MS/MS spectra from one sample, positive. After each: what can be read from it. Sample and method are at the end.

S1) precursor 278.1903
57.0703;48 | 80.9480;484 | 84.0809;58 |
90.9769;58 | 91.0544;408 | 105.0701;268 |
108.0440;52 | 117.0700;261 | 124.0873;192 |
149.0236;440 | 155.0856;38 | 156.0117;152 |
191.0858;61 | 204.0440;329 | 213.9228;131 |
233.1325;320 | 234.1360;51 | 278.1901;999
Precursor loses C2H7N to 233.1325. Composition C20H24N+; not identified further. tR 231 s.

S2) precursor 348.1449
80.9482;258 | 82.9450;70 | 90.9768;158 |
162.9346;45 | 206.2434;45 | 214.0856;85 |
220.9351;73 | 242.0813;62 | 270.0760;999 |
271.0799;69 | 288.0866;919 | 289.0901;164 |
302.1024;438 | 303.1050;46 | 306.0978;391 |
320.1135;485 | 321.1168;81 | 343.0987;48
Precursor loses C2H4 to 320.1135, C3H6 to 306.0978, C2H6O to 302.1024. Formula candidates: C18H22NO6+, score 0.50. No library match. tR 264 s.

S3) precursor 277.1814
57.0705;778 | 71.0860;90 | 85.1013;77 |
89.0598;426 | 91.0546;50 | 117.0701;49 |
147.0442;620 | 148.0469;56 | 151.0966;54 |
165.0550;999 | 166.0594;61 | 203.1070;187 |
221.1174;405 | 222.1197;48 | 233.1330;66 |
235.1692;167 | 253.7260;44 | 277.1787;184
[M+H]+ of C17H24O3; a weak lead is 3,5-Di-tert-butyl-4-hydroxycinnamic acid, (E)-, CC(C)(C)c1cc(C=CC(=O)O)cc(C(C)(C)C)c1O or something close to it. Class: Cinnamic acids and derivatives. (p = 0.52). tR 302 s.
Chance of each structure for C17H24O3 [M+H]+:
  0.49 3,5-Di-tert-butyl-4-hydroxycinnamic acid, (E)-, CC(C)(C)c1cc(C=CC(=O)O)cc(C(C)(C)C)c1O
  0.04 6,8-ditert-butyl-2-hydroxy-2,3-dihydrochromen-4-one, CC(C)(C)c1cc2c(c(C(C)(C)C)c1)OC(O)CC2=O
  0.47 other

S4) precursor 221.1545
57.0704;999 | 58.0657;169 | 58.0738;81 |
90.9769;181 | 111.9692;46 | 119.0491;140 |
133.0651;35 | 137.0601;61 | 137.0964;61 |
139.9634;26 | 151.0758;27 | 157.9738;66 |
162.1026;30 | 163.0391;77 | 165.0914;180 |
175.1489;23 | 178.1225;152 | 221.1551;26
Precursor loses C4H8 to 165.0914. [M+H]+ of C14H20O2, probably 2,6-Di-tert-butyl-1,4-benzoquinone, CC(C)(C)C1=CC(=O)C=C(C(C)(C)C)C1=O. (p = 0.82). tR 309 s.
Chance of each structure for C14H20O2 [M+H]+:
  0.82 2,6-Di-tert-butyl-1,4-benzoquinone, CC(C)(C)C1=CC(=O)C=C(C(C)(C)C)C1=O
  0.07 CC(C)(C)C1=CC(=O)C(C(C)(C)C)=CC1=O
  0.11 other

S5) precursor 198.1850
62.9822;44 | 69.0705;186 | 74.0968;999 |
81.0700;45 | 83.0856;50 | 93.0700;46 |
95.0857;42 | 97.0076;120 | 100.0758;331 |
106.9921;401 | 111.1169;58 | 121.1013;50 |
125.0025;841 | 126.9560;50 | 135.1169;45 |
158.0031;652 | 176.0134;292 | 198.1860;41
Likely formula C12H23NO ([M+H]+, ion C12H24NO+). Some main peaks are unassigned, so the spectrum may be mixed. tR 226 s.

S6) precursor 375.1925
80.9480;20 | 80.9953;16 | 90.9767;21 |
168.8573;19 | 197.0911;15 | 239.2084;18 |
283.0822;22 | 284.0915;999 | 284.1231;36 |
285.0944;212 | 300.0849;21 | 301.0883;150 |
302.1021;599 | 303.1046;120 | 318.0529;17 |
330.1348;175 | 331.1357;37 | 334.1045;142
Precursor loses C2H7N to 330.1348. Best ion formula, uncertain: C20H27N2O5+. Some main peaks are unassigned, so the spectrum may be mixed. tR 226 s.

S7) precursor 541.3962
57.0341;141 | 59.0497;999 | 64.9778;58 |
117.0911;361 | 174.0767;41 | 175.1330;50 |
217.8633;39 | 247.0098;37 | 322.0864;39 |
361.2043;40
[M+H]+ of C27H56O10, probably PPG (9), CC(O)COC(C)COC(C)COC(C)COC(C)COC(C)COC(C)COC(C)COC(C)CO. Class: Organooxygen compounds. (p = 0.90). tR 256 s.
Chance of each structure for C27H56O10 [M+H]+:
  0.90 PPG (9), CC(O)COC(C)COC(C)COC(C)COC(C)COC(C)COC(C)COC(C)COC(C)CO
  0.10 other

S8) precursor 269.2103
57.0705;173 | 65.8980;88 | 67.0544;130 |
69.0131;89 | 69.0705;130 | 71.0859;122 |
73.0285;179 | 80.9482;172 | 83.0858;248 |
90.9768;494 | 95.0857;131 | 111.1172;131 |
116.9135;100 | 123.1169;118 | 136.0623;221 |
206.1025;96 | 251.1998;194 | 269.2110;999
Precursor loses H2O to 251.1998. Best ion formula, uncertain: C16H29O3+. (p = 0.79). tR 304 s.

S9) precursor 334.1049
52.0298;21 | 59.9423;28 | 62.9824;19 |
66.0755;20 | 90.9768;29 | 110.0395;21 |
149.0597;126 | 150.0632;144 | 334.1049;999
Best ion formula, uncertain: C18H17NNaO4+. Another ion of the same compound would help confirm this. tR 226 s.

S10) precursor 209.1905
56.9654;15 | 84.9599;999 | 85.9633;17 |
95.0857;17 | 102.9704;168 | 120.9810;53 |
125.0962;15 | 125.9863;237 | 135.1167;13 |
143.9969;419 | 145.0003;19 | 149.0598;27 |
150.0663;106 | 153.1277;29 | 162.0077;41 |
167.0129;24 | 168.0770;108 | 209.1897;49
Best ion formula, uncertain: C14H25O+. Some main peaks are unassigned, so the spectrum may be mixed. tR 283 s.

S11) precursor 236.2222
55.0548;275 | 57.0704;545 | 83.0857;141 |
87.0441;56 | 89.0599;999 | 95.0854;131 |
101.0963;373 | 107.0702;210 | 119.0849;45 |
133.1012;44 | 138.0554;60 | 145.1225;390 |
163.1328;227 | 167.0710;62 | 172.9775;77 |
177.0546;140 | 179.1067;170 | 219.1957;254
Precursor loses NH3 to 219.1957. [M+NH4]+ of C12H26O3, probably 1-[2-(2-butoxyethoxy)ethoxy]butane, CCCCOCCOCCOCCCC. Class: Organooxygen compounds. (p = 0.75). tR 300 s.
Chance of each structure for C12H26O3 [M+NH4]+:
  0.75 1-[2-(2-butoxyethoxy)ethoxy]butane, CCCCOCCOCCOCCCC
  0.25 other

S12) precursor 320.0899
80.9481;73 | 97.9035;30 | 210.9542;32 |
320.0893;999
Best ion formula, uncertain: C17H15NNaO4+. Another ion of the same compound would help confirm this. tR 267 s.

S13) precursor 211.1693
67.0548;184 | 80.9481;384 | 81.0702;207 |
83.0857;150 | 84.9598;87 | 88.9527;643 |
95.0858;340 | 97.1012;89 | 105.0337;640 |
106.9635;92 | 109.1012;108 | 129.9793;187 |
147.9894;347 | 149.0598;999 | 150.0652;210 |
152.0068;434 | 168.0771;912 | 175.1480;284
Precursor loses 2 H2O to 175.1480. Best ion formula, uncertain: C13H23O2+. Some main peaks are unassigned, so the spectrum may be mixed. tR 246 s.

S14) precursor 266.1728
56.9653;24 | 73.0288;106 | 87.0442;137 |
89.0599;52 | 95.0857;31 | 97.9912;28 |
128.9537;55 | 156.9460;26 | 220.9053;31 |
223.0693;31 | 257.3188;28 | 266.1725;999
Low-mass fragments fit 95.0857 C7H11+, 89.0599 C4H9O2+, 87.0442 C4H7O2+, 73.0288 C3H5O2+. Commonly read as 89.0599 (polyethylene glycol unit), though other structures fit. No formula scored well. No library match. tR 225 s.

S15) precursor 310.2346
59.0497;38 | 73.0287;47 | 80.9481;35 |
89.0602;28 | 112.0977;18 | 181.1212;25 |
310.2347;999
Likely formula C16H33NO3 ([M+Na]+, ion C16H33NNaO3+). Another ion of the same compound would help confirm this. (p = 0.89). tR 267 s.

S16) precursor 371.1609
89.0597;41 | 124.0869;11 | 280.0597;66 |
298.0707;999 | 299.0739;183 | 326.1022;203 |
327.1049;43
Precursor loses C2H7N to 326.1022. Likely formula C20H19NO5 ([M+NH4]+, ion C20H23N2O5+). (p = 0.76). tR 227 s.

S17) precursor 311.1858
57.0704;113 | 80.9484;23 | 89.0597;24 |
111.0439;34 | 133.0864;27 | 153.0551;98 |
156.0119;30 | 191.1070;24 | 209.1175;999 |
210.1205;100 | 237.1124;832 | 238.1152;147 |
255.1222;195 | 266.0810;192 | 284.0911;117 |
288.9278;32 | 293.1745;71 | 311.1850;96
Likely formula C17H26O5 ([M+H]+, ion C17H27O5+). This scan alone may not settle the call. (p = 0.83). tR 274 s.

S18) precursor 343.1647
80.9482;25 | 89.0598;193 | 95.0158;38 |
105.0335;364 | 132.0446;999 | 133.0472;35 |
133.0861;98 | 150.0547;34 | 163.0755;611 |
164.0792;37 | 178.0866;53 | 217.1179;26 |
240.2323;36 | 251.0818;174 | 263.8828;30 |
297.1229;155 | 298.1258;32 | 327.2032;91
Precursor loses C2H6O to 297.1229. Low-mass fragments fit 89.0598 C4H9O2+. Commonly read as 89.0598 (polyethylene glycol unit), though other structures fit. Formula candidates: C19H23N2O4+, score 0.60. The first would be C19H22N2O4 as [M+H]+. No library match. tR 285 s.

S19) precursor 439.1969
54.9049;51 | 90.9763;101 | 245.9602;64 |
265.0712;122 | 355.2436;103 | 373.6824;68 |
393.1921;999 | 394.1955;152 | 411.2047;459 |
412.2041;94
Precursor loses CO to 411.2047, CH2O2 to 393.1921. Formula candidates: C22H31O9+, score 0.68. The first would be C22H30O9 as [M+H]+. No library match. tR 267 s.

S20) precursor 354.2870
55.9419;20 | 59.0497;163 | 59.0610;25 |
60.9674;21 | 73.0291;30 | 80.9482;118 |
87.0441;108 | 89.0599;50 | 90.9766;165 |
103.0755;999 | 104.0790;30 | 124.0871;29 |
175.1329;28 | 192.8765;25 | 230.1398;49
Likely formula C17H36O6 ([M+NH4]+, ion C17H40NO6+). Class: Organooxygen compounds. (p = 0.83). tR 298 s.
Chance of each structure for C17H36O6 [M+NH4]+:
  0.15 CCCCCCOCCOCCOCCOCCOCCOC
  0.85 other

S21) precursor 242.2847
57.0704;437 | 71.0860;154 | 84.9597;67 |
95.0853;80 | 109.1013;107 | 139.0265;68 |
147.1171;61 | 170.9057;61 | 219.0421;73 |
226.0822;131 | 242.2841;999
Composition C16H36N+; not identified further. tR 269 s.

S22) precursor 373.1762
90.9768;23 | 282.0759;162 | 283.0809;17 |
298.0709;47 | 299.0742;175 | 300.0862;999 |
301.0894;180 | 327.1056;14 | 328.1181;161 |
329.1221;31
Precursor loses C2H7N to 328.1181. Formula candidates: C20H25N2O5+, score 0.19. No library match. tR 225 s.

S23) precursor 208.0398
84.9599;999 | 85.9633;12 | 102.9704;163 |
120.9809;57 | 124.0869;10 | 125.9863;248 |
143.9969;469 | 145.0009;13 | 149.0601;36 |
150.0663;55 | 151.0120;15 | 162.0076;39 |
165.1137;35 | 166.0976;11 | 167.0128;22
Likely calcium adduct ion: CaC7H10N3O2+. (p = 0.80). tR 234 s.

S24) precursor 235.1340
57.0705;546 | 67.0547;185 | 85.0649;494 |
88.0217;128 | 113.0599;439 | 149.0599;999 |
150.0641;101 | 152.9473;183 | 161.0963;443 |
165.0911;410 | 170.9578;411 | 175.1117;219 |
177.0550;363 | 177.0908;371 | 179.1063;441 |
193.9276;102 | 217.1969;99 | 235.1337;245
Best ion formula, uncertain: C14H19O3+. This scan alone may not settle the call. (p = 0.80). tR 272 s.

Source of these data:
Instrument: Q Exactive
Run type: blank
Method: C18 UHPLC, Q Exactive, positive mode
Study: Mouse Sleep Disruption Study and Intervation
